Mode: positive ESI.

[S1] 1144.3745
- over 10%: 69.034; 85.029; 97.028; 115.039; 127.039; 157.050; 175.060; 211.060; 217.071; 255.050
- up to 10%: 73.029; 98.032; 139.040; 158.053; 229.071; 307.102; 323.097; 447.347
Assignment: Small ions: 139.040 C7H7O3+, 115.039 C5H7O3+, 97.028 C5H5O2+, 85.029 C4H5O2+, 69.034 C4H5O+. No formula scored well. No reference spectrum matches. Observed at 101 s.

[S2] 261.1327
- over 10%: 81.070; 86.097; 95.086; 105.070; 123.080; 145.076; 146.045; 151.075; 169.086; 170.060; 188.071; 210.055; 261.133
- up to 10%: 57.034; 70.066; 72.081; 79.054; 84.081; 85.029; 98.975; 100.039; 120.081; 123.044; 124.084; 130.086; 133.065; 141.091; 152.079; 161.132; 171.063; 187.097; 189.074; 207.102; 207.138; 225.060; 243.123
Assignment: Precursor loses C6H12O6 to 81.070. Small ions: 105.070 C8H9+, 100.039 C4H6NO2+, 95.086 C7H11+, 86.097 C5H12N+, 81.070 C6H9+, 79.054 C6H7+, 70.066 C4H8N+, 57.034 C3H5O+. No formula scored well. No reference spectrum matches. Observed at 103 s.

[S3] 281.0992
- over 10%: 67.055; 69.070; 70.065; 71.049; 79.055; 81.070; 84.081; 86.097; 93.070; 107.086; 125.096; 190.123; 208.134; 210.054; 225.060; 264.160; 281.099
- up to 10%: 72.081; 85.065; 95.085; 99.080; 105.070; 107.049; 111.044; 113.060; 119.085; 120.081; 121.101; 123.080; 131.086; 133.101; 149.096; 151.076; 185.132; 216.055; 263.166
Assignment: Small ions: 131.086 C10H11+, 121.101 C9H13+, 120.081 C8H10N+, 119.085 C9H11+, 107.086 C8H11+, 107.049 C7H7O+, 105.070 C8H9+, 95.085 C7H11+, 93.070 C7H9+, 86.097 C5H12N+, 85.065 C5H9O+, 84.081 C5H10N+, 81.070 C6H9+, 79.055 C6H7+, 72.081 C4H10N+, 71.049 C4H7O+, 70.065 C4H8N+, 69.070 C5H9+, 67.055 C5H7+. Often a marker: 86.097 (leucine or isoleucine immonium), 70.065 (proline immonium); isomers are possible. No formula scored well. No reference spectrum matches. Observed at 103 s.

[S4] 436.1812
- over 10%: 71.049 [C4H7O+]; 85.029 [C4H5O2+]; 129.055 [C6H9O3+]; 147.065 [C6H11O4+]
- up to 10%: 57.034 [C3H5O+]; 72.053; 75.044 [C3H7O2+]; 83.049 [C5H7O+]; 86.032; 86.096; 87.044; 97.028; 111.044 [C6H7O2+]; 127.039 [C6H7O3+]; 130.058; 145.050 [C6H9O4+]; 164.092 [C6H14NO4+]
Assignment: [M+NH4]+ of C18H26O11; a weak lead is CC1OC(OCC2OC(Oc3ccc(O)cc3)C(O)C(O)C2O)C(O)C(O)C1O or something close to it. Likely class: Organooxygen compounds. Observed at 104 s.
Candidates for C18H26O11 [M+NH4]+, with the chance of each: CC1OC(OCC2OC(Oc3ccc(O)cc3)C(O)C(O)C2O)C(O)C(O)C1O: 0.21; other: 0.79

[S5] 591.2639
- over 10%: 71.049 [C4H7O+]; 83.049 [C5H7O+]; 85.029 [C4H5O2+]; 111.044 [C6H7O2+]; 129.055 [C6H9O3+]; 135.080 [C9H11O+]; 175.076 [C11H11O2+]; 185.042; 187.112 [C13H15O+]; 203.107 [C13H15O2+]; 211.111 [C15H15O+]; 217.122 [C14H17O2+]; 229.123 [C15H17O2+]; 247.133 [C15H19O3+]; 248.136; 265.143 [C15H21O4+]; 266.147; 307.078
- up to 10%: 95.049 [C6H7O+]; 97.029 [C5H5O2+]; 123.080 [C8H11O+]; 127.039 [C6H7O3+]; 145.101 [C11H13+]; 147.065 [C6H11O4+]; 159.081 [C11H11O+]; 161.096 [C11H13O+]; 165.091 [C10H13O2+]; 173.133 [C13H17+]; 175.112 [C12H15O+]; 189.090 [C12H13O2+]; 199.112 [C14H15O+]; 201.128 [C14H17O+]; 249.052; 308.082; 321.058; 429.115
Assignment: Best ion formula, uncertain: C27H43O14+. Observed at 104 s.

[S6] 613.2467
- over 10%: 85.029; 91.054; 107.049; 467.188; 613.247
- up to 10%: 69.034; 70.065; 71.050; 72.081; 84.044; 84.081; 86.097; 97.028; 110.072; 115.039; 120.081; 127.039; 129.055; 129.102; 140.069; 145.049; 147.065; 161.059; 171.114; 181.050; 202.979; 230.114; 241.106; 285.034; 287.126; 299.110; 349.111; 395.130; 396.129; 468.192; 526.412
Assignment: Precursor loses C6H10O4 to 467.188. Small ions: 127.039 C6H7O3+, 120.081 C8H10N+, 115.039 C5H7O3+, 91.054 C7H7+, 86.097 C5H12N+, 85.029 C4H5O2+, 84.081 C5H10N+, 84.044 C4H6NO+, 72.081 C4H10N+, 71.050 C4H7O+, 70.065 C4H8N+, 69.034 C4H5O+. Often a marker: 91.054 (benzyl or tropylium), 86.097 (leucine or isoleucine immonium), 84.081 (lysine or pipecolate immonium); isomers are possible. No formula scored well. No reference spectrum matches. Observed at 104 s.

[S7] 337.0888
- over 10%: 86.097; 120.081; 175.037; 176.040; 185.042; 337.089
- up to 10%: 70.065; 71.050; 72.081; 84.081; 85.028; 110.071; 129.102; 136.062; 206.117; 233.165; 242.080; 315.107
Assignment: Precursor loses C6H10O5 to 175.037. Small ions: 120.081 C8H10N+, 86.097 C5H12N+, 72.081 C4H10N+, 70.065 C4H8N+. Often a marker: 86.097 (leucine or isoleucine immonium); isomers are possible. No formula scored well. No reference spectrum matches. Observed at 105 s.

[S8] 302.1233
- over 10%: 72.081; 85.029 [C4H5O2+]; 86.097; 91.039 [C3H7O3+]; 97.028 [C5H5O2+]; 123.044 [C7H7O2+]; 127.039 [C6H7O3+]; 137.060 [C8H9O2+]; 143.118; 145.050 [C6H9O4+]
- up to 10%: 57.034; 61.029 [C2H5O2+]; 69.034 [C4H5O+]; 70.065; 73.029 [C3H5O2+]; 79.054 [C6H7+]; 81.034 [C5H5O+]; 84.081; 86.032; 87.044; 99.044 [C5H7O2+]; 105.034 [C7H5O+]; 109.028 [C6H5O2+]; 124.047; 129.103; 146.052; 157.134; 163.060 [C6H11O5+]; 164.071 [C9H10NO2+]; 167.070 [C9H11O3+]; 171.113; 180.086; 211.097; 283.116; 285.126; 302.125 [precursor]
Assignment: [M+NH4]+ of C13H16O7; a weak lead is Benzoyl-beta-D-glucoside, O=C(OC1OC(CO)C(O)C(O)C1O)c1ccccc1 or something close to it. Likely class: Organooxygen compounds. Observed at 105 s.
Candidates for C13H16O7 [M+NH4]+, with the chance of each: Benzoyl-beta-D-glucoside, O=C(OC1OC(CO)C(O)C(O)C1O)c1ccccc1: 0.59; Helicin, O=Cc1ccccc1OC1OC(CO)C(O)C(O)C1O: 0.04; other: 0.37

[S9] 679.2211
- over 10%: 232.071 [C11H13NaO4+•]; 395.131; 396.135
- up to 10%: 185.042 [C6H10NaO5+]; 233.078 [C11H14NaO4+]; 307.078 [C13H16NaO7+]; 364.114
Assignment: Best ion formula, uncertain: C30H40NaO16+. Observed at 105 s.

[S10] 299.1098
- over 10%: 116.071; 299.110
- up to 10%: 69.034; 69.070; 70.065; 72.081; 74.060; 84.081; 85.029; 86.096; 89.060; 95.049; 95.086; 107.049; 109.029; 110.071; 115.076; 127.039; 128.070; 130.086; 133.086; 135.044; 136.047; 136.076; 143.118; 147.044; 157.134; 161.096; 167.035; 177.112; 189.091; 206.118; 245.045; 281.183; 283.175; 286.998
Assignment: Small ions: 143.118 C7H15N2O+, 133.086 C6H13O3+, 130.086 C6H12NO2+, 116.071 C5H10NO2+, 115.076 C6H11O2+, 109.029 C6H5O2+, 95.086 C7H11+, 89.060 C4H9O2+, 86.096 C5H12N+, 85.029 C4H5O2+, 84.081 C5H10N+, 74.060 C3H8NO+, 72.081 C4H10N+, 70.065 C4H8N+, 69.070 C5H9+, 69.034 C4H5O+. Often a marker: 133.086 (polyethylene glycol unit), 89.060 (polyethylene glycol unit), 86.096 (leucine or isoleucine immonium); isomers are possible. No formula scored well. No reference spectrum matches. Observed at 105 s.

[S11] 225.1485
- over 10%: 71.049 [C4H7O+]; 99.044 [C5H7O2+]; 107.086 [C8H11+]; 109.065 [C7H9O+]; 121.101 [C9H13+]; 123.080 [C8H11O+]; 123.117 [C9H15+]; 147.044; 149.096 [C10H13O+ loss of C3H8O2]; 165.128 [C11H17O+ loss of C2H4O2]; 167.107 [C10H15O2+ loss of C3H6O]; 183.138 [C11H19O2+ loss of C2H2O]; 206.118; 225.149 [precursor]
- up to 10%: 83.086 [C6H11+]; 91.054 [C7H7+]; 93.070 [C7H9+]; 95.086 [C7H11+]; 98.975; 100.047; 105.070; 113.096 [C7H13O+]; 116.986; 119.049; 121.065; 125.096 [C8H13O+]; 139.111; 147.117 [C11H15+ loss of C2H6O3]; 158.997; 163.112; 165.055; 168.110; 177.007; 184.141; 189.127 [C13H17O+ loss of 2 H2O]; 207.138
Assignment: Ion C13H21O3+, likely [M+H]+ of C13H20O3; structure open. Observed at 106 s.

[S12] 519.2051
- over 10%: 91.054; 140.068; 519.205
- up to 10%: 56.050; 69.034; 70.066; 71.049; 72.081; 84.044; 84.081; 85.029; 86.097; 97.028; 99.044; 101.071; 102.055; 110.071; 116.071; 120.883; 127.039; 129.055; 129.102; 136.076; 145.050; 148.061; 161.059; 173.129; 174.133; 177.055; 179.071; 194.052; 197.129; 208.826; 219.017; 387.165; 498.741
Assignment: Precursor loses C5H8O4 to 387.165. Small ions: 136.076 C8H10NO+, 129.055 C6H9O3+, 116.071 C5H10NO2+, 102.055 C4H8NO2+, 101.071 C4H9N2O+, 97.028 C5H5O2+, 91.054 C7H7+, 86.097 C5H12N+, 85.029 C4H5O2+, 84.081 C5H10N+, 84.044 C4H6NO+, 72.081 C4H10N+, 71.049 C4H7O+, 70.066 C4H8N+, 69.034 C4H5O+, 56.050 C3H6N+. Often a marker: 91.054 (benzyl or tropylium), 86.097 (leucine or isoleucine immonium), 84.081 (lysine or pipecolate immonium); isomers are possible. No formula scored well. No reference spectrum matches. Observed at 106 s.

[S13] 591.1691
- over 10%: 185.042 [C6H10NaO5+]; 249.052 [C14H10NaO3+]; 267.062 [C14H12NaO4+]; 307.078 [C13H16NaO7+]; 321.058 [C13H14NaO8+]; 429.116 [C20H22NaO9+]; 430.119; 591.169 [precursor]
- up to 10%: 83.049; 85.028 [C4H5O2+]; 91.054 [C7H7+]; 111.044; 129.055; 131.047; 159.006 [C7H4NaO3+]; 176.008; 177.015; 203.052 [C6H12NaO6+]; 247.133 [C15H19O3+]; 250.055; 265.143 [C15H21O4+]; 268.065; 275.087; 308.083; 322.062; 385.126 [C19H22NaO7+]
Assignment: [M+Na]+ of C26H32O14; a weak lead is O=C(OCc1ccccc1)c1c(OC2OC(CO)C(O)C(O)C2O)cccc1OC1OC(CO)C(O)C(O)C1O or something close to it. Likely class: Organooxygen compounds. Observed at 106 s.
Candidates for C26H32O14 [M+Na]+, with the chance of each: O=C(OCc1ccccc1)c1c(OC2OC(CO)C(O)C(O)C2O)cccc1OC1OC(CO)C(O)C(O)C1O: 0.23; O=C(OCc1ccccc1)c1cccc(OC2OC(CO)C(O)C(O)C2O)c1OC1OC(CO)C(O)C(O)C1O: 0.11; other: 0.66

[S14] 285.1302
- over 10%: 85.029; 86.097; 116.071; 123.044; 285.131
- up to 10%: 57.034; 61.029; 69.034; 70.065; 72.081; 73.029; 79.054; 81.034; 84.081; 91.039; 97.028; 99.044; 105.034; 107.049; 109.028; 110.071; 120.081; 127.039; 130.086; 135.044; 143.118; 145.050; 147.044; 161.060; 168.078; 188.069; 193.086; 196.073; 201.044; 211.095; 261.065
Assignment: Small ions: 116.071 C5H10NO2+, 91.039 C3H7O3+, 85.029 C4H5O2+, 84.081 C5H10N+, 81.034 C5H5O+, 79.054 C6H7+, 73.029 C3H5O2+, 72.081 C4H10N+, 70.065 C4H8N+, 69.034 C4H5O+. Often a marker: 70.065 (proline immonium); isomers are possible. No formula scored well. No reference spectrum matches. Observed at 108 s.

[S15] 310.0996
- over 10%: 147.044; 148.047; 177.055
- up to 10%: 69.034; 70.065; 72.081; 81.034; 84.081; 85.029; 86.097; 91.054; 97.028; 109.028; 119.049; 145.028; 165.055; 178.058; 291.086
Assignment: Best ion formula, uncertain: C15H17O7+. The selected precursor is its M+1 isotope peak. Observed at 109 s.

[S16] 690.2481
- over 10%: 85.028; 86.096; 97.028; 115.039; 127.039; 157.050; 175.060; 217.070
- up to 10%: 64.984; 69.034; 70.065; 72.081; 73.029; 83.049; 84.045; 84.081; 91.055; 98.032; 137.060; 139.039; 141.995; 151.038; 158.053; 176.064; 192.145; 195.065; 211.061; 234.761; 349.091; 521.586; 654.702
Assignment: Small ions: 115.039 C5H7O3+, 86.096 C5H12N+, 85.028 C4H5O2+, 72.081 C4H10N+, 69.034 C4H5O+. Often a marker: 86.096 (leucine or isoleucine immonium); isomers are possible. Candidate ion formulas, none certain: C26H44NO20+ (90% of fragment height). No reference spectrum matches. Observed at 109 s.

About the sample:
Organism: Mus musculus
MS platform: Q Exactive
Sample metadata: method: C18 UHPLC, Q Exactive, positive mode; strain: C57BL/6N; material: feces
Study: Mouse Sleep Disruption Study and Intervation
